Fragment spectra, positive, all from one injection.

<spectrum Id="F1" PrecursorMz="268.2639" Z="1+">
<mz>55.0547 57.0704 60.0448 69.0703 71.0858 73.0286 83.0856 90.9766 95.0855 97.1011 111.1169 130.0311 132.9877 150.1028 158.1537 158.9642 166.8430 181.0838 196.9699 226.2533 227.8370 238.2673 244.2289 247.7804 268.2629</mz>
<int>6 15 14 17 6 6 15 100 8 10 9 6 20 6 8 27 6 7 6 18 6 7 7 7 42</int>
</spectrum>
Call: Ion formula probably C17H34NO+. This spectrum alone may not be enough to confirm it. Much of the strong signal is not assigned to this ion. Retention time: 6.8 min.

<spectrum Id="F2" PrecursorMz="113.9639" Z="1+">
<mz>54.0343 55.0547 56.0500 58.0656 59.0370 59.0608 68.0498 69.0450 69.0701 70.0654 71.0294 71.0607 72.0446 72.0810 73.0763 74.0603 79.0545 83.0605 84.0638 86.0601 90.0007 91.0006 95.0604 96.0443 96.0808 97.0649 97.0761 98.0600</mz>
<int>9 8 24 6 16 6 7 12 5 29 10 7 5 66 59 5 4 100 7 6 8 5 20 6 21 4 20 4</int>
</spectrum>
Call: Unknown. Retention time: 6.8 min.

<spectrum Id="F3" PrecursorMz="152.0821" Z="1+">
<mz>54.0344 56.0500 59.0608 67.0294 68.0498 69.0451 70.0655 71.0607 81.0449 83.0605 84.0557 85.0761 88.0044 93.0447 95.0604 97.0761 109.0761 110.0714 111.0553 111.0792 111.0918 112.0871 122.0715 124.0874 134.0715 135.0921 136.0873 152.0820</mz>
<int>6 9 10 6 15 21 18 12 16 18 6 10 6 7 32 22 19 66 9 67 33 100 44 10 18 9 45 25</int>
<assignment>"C3H4N+ loss of C4H6N2O" "C3H6N+ loss of C4H4N2O" "C2H7N2+ loss of C5H3NO" "C3H3N2+ loss of C4H7NO" "C4H6N+ loss of C3H4N2O" "C3H5N2+ loss of C4H5NO" "C4H8N+ loss of C3H2N2O" "C3H7N2+ loss of C4H3NO" "C4H5N2+ loss of C3H5NO" "C4H7N2+ loss of C3H3NO" "C3H6N3+ loss of C4H4O" "C4H9N2+ loss of C3HNO" "" "C5H5N2+ loss of C2H5NO" "C5H7N2+ loss of C2H3NO" "C5H9N2+ loss of C2HNO" "C6H9N2+ loss of HNCO" "C5H8N3+ loss of C2H2O" "C5H7N2O+ loss of C2H3N" "" "" "" "C6H8N3+ loss of CH2O" "C6H10N3+ loss of CO" "C7H8N3+ loss of H2O" "" "" "C7H10N3O+ (precursor)"</assignment>
</spectrum>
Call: C7H10N3O+; most likely C7H9N3O as [M+H]+. No structure assigned. Confidence 0.80. Retention time: 8.1 min.

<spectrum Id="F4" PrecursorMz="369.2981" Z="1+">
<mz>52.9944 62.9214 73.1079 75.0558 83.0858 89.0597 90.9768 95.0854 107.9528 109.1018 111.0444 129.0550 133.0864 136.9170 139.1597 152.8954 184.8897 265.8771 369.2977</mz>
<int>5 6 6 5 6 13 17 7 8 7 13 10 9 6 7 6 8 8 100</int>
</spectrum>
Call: Composition C20H42NaO4+; not identified further. Another ion of the same compound would help confirm this. Retention time: 6.8 min.

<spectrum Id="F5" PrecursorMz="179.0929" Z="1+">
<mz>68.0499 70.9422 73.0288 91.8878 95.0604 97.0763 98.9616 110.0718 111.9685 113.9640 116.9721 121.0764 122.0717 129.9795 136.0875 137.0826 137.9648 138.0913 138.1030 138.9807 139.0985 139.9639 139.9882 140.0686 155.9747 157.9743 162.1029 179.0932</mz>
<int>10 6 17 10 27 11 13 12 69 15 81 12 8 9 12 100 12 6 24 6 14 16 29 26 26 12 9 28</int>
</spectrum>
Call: Composition C8H11N4O+; not identified further. A better scan would help confirm this. Much of the strong signal is not assigned to this ion. Retention time: 8.3 min.

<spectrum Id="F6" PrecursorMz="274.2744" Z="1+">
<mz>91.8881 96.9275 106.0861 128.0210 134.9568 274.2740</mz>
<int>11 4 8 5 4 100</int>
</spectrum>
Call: Composition C16H36NO2+; not identified further. Retention time: 6.8 min.

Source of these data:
Mass spectrometer: Q Exactive
Study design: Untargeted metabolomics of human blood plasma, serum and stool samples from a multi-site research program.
Run type: standard
Data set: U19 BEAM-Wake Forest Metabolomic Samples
Tags: Serum, Plasma, Fecal
